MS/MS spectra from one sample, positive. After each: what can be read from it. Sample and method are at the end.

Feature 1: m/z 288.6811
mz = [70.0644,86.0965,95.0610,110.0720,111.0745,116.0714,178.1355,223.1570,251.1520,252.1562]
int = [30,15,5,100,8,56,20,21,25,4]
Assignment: Small ions: 86.0965 C5H12N+, 70.0644 C4H8N+. Possible markers: 70.0644 (proline immonium). No formula scored well. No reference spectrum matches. Retention 4.8 min.

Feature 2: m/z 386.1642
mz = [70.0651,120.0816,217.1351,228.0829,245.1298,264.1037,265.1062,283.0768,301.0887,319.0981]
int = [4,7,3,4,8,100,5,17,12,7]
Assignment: No formula scored well. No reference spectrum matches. Retention 4.7 min.

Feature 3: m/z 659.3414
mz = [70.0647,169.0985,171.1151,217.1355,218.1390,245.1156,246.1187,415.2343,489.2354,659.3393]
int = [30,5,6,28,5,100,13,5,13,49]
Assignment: [M+H]+ of C32H46N6O9; probably CC(NC(=O)C(N)C(C)C)C(=O)N1CCCC1C(=O)NC(Cc1ccccc1)C(=O)N1CCCC1C(=O)NC(CCC(=O)O)C(=O)O or a near isomer. (p = 0.78). Retention 4.8 min.
Assigned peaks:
- m/z 659.3393 C32H47N6O9+ precursor
- m/z 217.1355 C13H17N2O+
- m/z 171.1151 C8H15N2O2+
- m/z 169.0985 C8H13N2O2+
- m/z 70.0647 C4H8N+
Ranked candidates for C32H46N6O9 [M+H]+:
- CC(NC(=O)C(N)C(C)C)C(=O)N1CCCC1C(=O)NC(Cc1ccccc1)C(=O)N1CCCC1C(=O)NC(CCC(=O)O)C(=O)O (78%)
- none of these (22%)

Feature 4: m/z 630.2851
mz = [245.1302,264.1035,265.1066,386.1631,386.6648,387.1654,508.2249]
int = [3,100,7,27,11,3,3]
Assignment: Tentative composition C25H45N5NaO10S+. This ion alone may not settle the call. (p = 0.62). Retention 4.7 min.

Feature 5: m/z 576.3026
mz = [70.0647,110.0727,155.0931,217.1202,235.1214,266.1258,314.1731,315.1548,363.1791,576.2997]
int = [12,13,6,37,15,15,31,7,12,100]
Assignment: Small ions: 70.0647 C4H8N+. Possible markers: 70.0647 (proline immonium). No formula scored well. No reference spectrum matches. Retention 3.9 min.

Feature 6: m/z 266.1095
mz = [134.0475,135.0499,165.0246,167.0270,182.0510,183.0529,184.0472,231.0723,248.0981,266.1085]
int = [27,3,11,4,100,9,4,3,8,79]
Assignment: [M+H]+ of C11H15N5OS, probably CSc1nc(NCC=C(C)CO)c2[nH]cnc2n1. (p = 0.73). Retention 4.9 min.
Assigned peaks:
- m/z 266.1085 C11H16N5OS+ precursor
- m/z 248.0981 C11H14N5S+ (loss of H2O)
- m/z 182.0510 C6H8N5S+ (piece *Nc1nc(SC)nc2nc[nH]c12)
- m/z 165.0246 C6H5N4S+ (piece *c1nc(SC)nc2nc[nH]c12)
- m/z 134.0475 C5H4N5+ (loss of C6H12OS)
Ranked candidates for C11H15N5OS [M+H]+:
- CSc1nc(NCC=C(C)CO)c2[nH]cnc2n1 (73%)
- none of these (27%)

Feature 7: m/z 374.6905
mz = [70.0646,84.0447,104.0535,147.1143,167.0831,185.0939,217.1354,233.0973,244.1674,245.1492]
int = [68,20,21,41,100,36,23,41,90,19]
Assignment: Small ions: 70.0646 C4H8N+. Possible markers: 70.0646 (proline immonium). No formula scored well. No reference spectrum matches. Retention 4.6 min.

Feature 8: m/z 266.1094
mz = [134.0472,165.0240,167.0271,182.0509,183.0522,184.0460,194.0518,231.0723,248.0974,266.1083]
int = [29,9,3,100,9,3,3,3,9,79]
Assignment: [M+H]+ of C11H15N5OS, probably CSc1nc(NCC=C(C)CO)c2[nH]cnc2n1. (p = 0.73). Retention 4.9 min.
Assigned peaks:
- m/z 266.1083 C11H16N5OS+ precursor
- m/z 248.0974 C11H14N5S+ (loss of H2O)
- m/z 182.0509 C6H8N5S+ (piece *Nc1nc(SC)nc2nc[nH]c12)
- m/z 165.0240 C6H5N4S+ (piece *c1nc(SC)nc2nc[nH]c12)
- m/z 134.0472 C5H4N5+ (loss of C6H12OS)
Ranked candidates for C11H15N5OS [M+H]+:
- CSc1nc(NCC=C(C)CO)c2[nH]cnc2n1 (73%)
- none of these (27%)

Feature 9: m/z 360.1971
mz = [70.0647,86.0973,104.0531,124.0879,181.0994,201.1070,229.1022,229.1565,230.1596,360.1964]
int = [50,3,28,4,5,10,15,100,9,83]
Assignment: Ion C16H30N3O4S+, likely [M+H]+ of C16H29N3O4S; structure open. (p = 0.89). Retention 4.1 min.
Assigned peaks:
- m/z 360.1964 C16H30N3O4S+ precursor
- m/z 229.1565 C11H21N2O3+ (loss of C5H9NOS)
- m/z 229.1022 C10H17N2O2S+ (loss of C6H13NO2)
- m/z 201.1070 C9H17N2OS+ (loss of C7H13NO3)
- m/z 181.0994 C9H13N2O2+ (loss of C7H17NO2S)
- m/z 104.0531 C4H10NS+
- m/z 70.0647 C4H8N+
Ranked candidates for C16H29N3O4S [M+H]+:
- Met-Pro-Leu, CSCCC(N)C(=O)N1CCCC1C(=O)NC(CC(C)C)C(=O)O (20%)
- Met-Pro-Ile, CCC(C)C(NC(=O)C1CCCN1C(=O)C(N)CCSC)C(=O)O (17%)
- none of these (63%)

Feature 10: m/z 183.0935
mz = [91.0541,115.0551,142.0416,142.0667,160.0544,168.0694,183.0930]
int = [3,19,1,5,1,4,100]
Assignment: [M+H]+ of C12H10N2, probably Harman, Cc1nccc2c1[nH]c1ccccc12. Class: Harmala alkaloids. (p = 0.90). Retention 4.1 min.
Assigned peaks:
- m/z 183.0930 C12H11N2+ precursor
- m/z 142.0667 C10H8N+ (loss of C2H3N)
- m/z 115.0551 C9H7+ (loss of C3H4N2)
- m/z 91.0541 C7H7+ (loss of C5H4N2)
Ranked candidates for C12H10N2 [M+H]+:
- Harman, Cc1nccc2c1[nH]c1ccccc12 (90%)
- none of these (10%)

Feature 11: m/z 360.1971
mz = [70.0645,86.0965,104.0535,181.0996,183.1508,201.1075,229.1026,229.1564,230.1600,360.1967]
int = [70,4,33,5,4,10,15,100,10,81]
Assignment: Ion C16H30N3O4S+, likely [M+H]+ of C16H29N3O4S; structure open. (p = 0.89). Retention 4.1 min.
Assigned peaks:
- m/z 360.1967 C16H30N3O4S+ precursor
- m/z 229.1564 C11H21N2O3+ (loss of C5H9NOS)
- m/z 229.1026 C10H17N2O2S+ (loss of C6H13NO2)
- m/z 201.1075 C9H17N2OS+ (loss of C7H13NO3)
- m/z 181.0996 C9H13N2O2+ (loss of C7H17NO2S)
- m/z 104.0535 C4H10NS+
- m/z 70.0645 C4H8N+
Ranked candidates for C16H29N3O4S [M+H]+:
- Met-Pro-Leu, CSCCC(N)C(=O)N1CCCC1C(=O)NC(CC(C)C)C(=O)O (20%)
- Met-Pro-Ile, CCC(C)C(NC(=O)C1CCCN1C(=O)C(N)CCSC)C(=O)O (17%)
- none of these (63%)

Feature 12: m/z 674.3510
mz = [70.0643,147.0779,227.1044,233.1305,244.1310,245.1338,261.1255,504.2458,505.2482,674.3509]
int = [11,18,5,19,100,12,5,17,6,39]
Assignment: [M+H]+ of C32H47N7O9; a weak lead is CC(N)C(=O)NC(C(=O)N1CCCC1C(=O)NC(Cc1ccc(O)cc1)C(=O)N1CCCC1C(=O)NC(CCC(N)=O)C(=O)O)C(C)C or something close to it. (p = 0.51). Retention 4.0 min.
Assigned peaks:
- m/z 674.3509 C32H48N7O9+ precursor
- m/z 261.1255 C14H17N2O3+
- m/z 233.1305 C13H17N2O2+
- m/z 147.0779 C5H11N2O3+
- m/z 70.0643 C4H8N+
Ranked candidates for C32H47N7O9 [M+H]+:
- CC(N)C(=O)NC(C(=O)N1CCCC1C(=O)NC(Cc1ccc(O)cc1)C(=O)N1CCCC1C(=O)NC(CCC(N)=O)C(=O)O)C(C)C (51%)
- none of these (49%)

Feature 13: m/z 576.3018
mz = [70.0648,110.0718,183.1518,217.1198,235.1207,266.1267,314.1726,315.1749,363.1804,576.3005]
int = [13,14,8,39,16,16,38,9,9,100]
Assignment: Small ions: 70.0648 C4H8N+. Possible markers: 70.0648 (proline immonium). No formula scored well. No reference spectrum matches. Retention 4.0 min.

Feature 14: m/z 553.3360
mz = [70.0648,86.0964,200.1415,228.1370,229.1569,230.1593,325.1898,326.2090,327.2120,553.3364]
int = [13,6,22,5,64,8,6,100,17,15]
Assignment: [M+H]+ of C26H44N6O7; a weak lead is CCC(C)C(NC(=O)C(N)CC(N)=O)C(=O)N1CCCC1C(=O)N1CCCC1C(=O)NC(CC(C)C)C(=O)O or something close to it. (p = 0.53). Retention 5.2 min.
Assigned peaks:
- m/z 553.3364 C26H45N6O7+ precursor
- m/z 326.2090 C16H28N3O4+
- m/z 325.1898 C15H25N4O4+
- m/z 229.1569 C11H21N2O3+
- m/z 200.1415 C9H18N3O2+
- m/z 86.0964 C5H12N+
- m/z 70.0648 C4H8N+
Ranked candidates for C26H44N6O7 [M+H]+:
- CCC(C)C(NC(=O)C(N)CC(N)=O)C(=O)N1CCCC1C(=O)N1CCCC1C(=O)NC(CC(C)C)C(=O)O (30%)
- CCC(C)C(NC(=O)C1CCCN1C(=O)C1CCCN1C(=O)C(NC(=O)C(N)CC(N)=O)C(C)CC)C(=O)O (in silico) (10%)
- none of these (60%)

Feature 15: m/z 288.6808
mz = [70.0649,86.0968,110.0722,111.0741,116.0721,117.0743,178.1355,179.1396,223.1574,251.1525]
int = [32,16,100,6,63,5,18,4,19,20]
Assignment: Small ions: 86.0968 C5H12N+, 70.0649 C4H8N+. Possible markers: 86.0968 (leucine or isoleucine immonium), 70.0649 (proline immonium). No formula scored well. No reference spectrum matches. Retention 5.1 min.

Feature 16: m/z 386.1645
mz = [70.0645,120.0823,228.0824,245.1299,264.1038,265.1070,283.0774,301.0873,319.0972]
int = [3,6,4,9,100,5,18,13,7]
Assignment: Candidate ion formulas, none certain: C21H24NO6+ 0.38. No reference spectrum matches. Retention 4.6 min.

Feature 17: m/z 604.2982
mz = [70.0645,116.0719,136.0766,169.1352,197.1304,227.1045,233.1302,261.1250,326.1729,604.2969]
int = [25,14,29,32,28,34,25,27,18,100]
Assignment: [M+H]+ of C29H41N5O9; probably beta-casochemotide-1, CC(C)C(NC(=O)C1CCCN1C(=O)C(N)Cc1ccc(O)cc1)C(=O)NC(CCC(=O)O)C(=O)N1CCCC1C(=O)O or a near isomer. (p = 0.75). Retention 4.2 min.
Assigned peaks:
- m/z 604.2969 C29H42N5O9+ precursor
- m/z 326.1729 C15H24N3O5+
- m/z 261.1250 C14H17N2O3+
- m/z 233.1302 C13H17N2O2+
- m/z 227.1045 C10H15N2O4+
- m/z 197.1304 C10H17N2O2+
- m/z 169.1352 C9H17N2O+
- m/z 136.0766 C8H10NO+
- m/z 116.0719 C5H10NO2+
- m/z 70.0645 C4H8N+
Ranked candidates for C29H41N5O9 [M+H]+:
- beta-casochemotide-1, CC(C)C(NC(=O)C1CCCN1C(=O)C(N)Cc1ccc(O)cc1)C(=O)NC(CCC(=O)O)C(=O)N1CCCC1C(=O)O (75%)
- none of these (25%)

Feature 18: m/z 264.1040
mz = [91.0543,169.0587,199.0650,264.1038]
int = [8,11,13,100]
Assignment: Tentative composition C17H14NO2+. A better scan would help confirm this. (p = 0.88). Retention 4.3 min.
Assigned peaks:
- m/z 264.1038 C17H14NO2+ precursor
- m/z 91.0543 C7H7+ (loss of C10H7NO2)

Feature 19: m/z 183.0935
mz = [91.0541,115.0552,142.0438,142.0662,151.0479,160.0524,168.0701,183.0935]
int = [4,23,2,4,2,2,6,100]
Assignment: [M+H]+ of C12H10N2, probably Harman, Cc1nccc2c1[nH]c1ccccc12. (p = 0.88). Retention 4.1 min.
Assigned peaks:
- m/z 183.0935 C12H11N2+ precursor
- m/z 142.0662 C10H8N+ (loss of C2H3N)
- m/z 115.0552 C9H7+ (loss of C3H4N2)
- m/z 91.0541 C7H7+ (loss of C5H4N2)
Ranked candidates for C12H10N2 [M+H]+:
- Harman, Cc1nccc2c1[nH]c1ccccc12 (88%)
- none of these (12%)

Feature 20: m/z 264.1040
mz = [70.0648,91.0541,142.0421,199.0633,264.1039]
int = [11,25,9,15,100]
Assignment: Tentative composition C17H14NO2+. (p = 0.65). Retention 4.5 min.
Assigned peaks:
- m/z 264.1039 C17H14NO2+ precursor
- m/z 91.0541 C7H7+ (loss of C10H7NO2)

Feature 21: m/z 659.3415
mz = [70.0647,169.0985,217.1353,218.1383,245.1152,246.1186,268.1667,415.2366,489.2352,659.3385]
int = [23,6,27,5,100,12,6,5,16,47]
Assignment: [M+H]+ of C32H46N6O9; probably CC(NC(=O)C(N)C(C)C)C(=O)N1CCCC1C(=O)NC(Cc1ccccc1)C(=O)N1CCCC1C(=O)NC(CCC(=O)O)C(=O)O or a near isomer. (p = 0.79). Retention 4.8 min.
Assigned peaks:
- m/z 659.3385 C32H47N6O9+ precursor
- m/z 268.1667 C13H22N3O3+
- m/z 217.1353 C13H17N2O+
- m/z 169.0985 C8H13N2O2+
- m/z 70.0647 C4H8N+
Ranked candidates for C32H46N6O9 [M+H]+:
- CC(NC(=O)C(N)C(C)C)C(=O)N1CCCC1C(=O)NC(Cc1ccccc1)C(=O)N1CCCC1C(=O)NC(CCC(=O)O)C(=O)O (79%)
- none of these (21%)

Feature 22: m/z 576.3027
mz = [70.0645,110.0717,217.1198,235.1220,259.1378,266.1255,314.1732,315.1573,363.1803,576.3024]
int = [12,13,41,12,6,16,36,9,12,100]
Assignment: Small ions: 70.0645 C4H8N+. Possible markers: 70.0645 (proline immonium). No formula scored well. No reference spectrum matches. Retention 3.9 min.

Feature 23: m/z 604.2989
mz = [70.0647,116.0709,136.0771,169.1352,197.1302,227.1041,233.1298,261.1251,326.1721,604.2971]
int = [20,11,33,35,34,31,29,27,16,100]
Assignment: [M+H]+ of C29H41N5O9; probably beta-casochemotide-1, CC(C)C(NC(=O)C1CCCN1C(=O)C(N)Cc1ccc(O)cc1)C(=O)NC(CCC(=O)O)C(=O)N1CCCC1C(=O)O or a near isomer. (p = 0.76). Retention 4.2 min.
Assigned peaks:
- m/z 604.2971 C29H42N5O9+ precursor
- m/z 261.1251 C14H17N2O3+
- m/z 233.1298 C13H17N2O2+
- m/z 227.1041 C10H15N2O4+
- m/z 197.1302 C10H17N2O2+
- m/z 169.1352 C9H17N2O+
- m/z 136.0771 C8H10NO+
- m/z 116.0709 C5H10NO2+
- m/z 70.0647 C4H8N+
Ranked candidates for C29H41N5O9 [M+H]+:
- beta-casochemotide-1, CC(C)C(NC(=O)C1CCCN1C(=O)C(N)Cc1ccc(O)cc1)C(=O)NC(CCC(=O)O)C(=O)N1CCCC1C(=O)O (76%)
- none of these (24%)

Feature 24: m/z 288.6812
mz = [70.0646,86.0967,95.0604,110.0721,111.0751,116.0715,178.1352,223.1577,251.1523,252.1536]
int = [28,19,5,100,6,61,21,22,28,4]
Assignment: Small ions: 86.0967 C5H12N+, 70.0646 C4H8N+. Possible markers: 86.0967 (leucine or isoleucine immonium), 70.0646 (proline immonium). No formula scored well. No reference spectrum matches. Retention 4.9 min.

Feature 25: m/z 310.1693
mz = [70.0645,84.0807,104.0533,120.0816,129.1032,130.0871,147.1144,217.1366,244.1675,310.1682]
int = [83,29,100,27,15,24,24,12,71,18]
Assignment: Small ions: 84.0807 C5H10N+, 70.0645 C4H8N+. Possible markers: 84.0807 (lysine or pipecolate immonium), 70.0645 (proline immonium). No formula scored well. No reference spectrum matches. Retention 4.3 min.

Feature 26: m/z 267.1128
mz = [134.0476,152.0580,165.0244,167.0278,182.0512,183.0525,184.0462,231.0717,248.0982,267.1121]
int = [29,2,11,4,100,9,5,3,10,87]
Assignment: Tentative composition C16H15N2O2+. This ion alone may not settle the call. Retention 4.7 min.

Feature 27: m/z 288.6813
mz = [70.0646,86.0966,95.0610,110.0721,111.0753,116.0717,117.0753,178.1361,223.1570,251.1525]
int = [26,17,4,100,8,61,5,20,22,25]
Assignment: Small ions: 86.0966 C5H12N+, 70.0646 C4H8N+. Possible markers: 86.0966 (leucine or isoleucine immonium), 70.0646 (proline immonium). No formula scored well. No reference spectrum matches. Retention 5.1 min.

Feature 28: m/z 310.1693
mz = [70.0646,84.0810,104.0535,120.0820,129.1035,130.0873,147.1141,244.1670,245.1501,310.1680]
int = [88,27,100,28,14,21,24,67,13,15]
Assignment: Small ions: 120.0820 C8H10N+, 84.0810 C5H10N+, 70.0646 C4H8N+. Possible markers: 120.0820 (phenylalanine immonium), 84.0810 (lysine or pipecolate immonium), 70.0646 (proline immonium). No formula scored well. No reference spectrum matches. Retention 4.3 min.

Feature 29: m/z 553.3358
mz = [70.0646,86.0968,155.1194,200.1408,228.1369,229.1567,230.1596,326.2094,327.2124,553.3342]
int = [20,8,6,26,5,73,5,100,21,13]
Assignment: [M+H]+ of C26H44N6O7; a weak lead is CCC(C)C(NC(=O)C(N)CC(N)=O)C(=O)N1CCCC1C(=O)N1CCCC1C(=O)NC(CC(C)C)C(=O)O or something close to it. (p = 0.53). Retention 5.2 min.
Assigned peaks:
- m/z 553.3342 C26H45N6O7+ precursor
- m/z 326.2094 C16H28N3O4+
- m/z 229.1567 C11H21N2O3+
- m/z 228.1369 C10H18N3O3+
- m/z 200.1408 C9H18N3O2+
- m/z 155.1194 C8H15N2O+
- m/z 86.0968 C5H12N+
- m/z 70.0646 C4H8N+
Ranked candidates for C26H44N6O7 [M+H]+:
- CCC(C)C(NC(=O)C(N)CC(N)=O)C(=O)N1CCCC1C(=O)N1CCCC1C(=O)NC(CC(C)C)C(=O)O (30%)
- CCC(C)C(NC(=O)C1CCCN1C(=O)C1CCCN1C(=O)C(NC(=O)C(N)CC(N)=O)C(C)CC)C(=O)O (in silico) (10%)
- none of these (60%)

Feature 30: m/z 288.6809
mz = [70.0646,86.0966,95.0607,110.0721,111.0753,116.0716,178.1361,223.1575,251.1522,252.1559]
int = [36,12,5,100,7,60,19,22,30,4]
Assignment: Small ions: 86.0966 C5H12N+, 70.0646 C4H8N+. Possible markers: 70.0646 (proline immonium). No formula scored well. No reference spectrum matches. Retention 4.8 min.

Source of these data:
Sample origin: Burkholderia
Mass spectrometer: impact
Preparation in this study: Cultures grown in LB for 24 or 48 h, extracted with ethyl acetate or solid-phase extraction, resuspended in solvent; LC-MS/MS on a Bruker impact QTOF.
Extract: ethyl acetate
Strain: Burkholderia cenocepacia J2315
Time: 48 h
Medium: LB
Dataset: Burkholderia trimethoprim LB
Tags: Burkholderia, Trimethoprim
Accession: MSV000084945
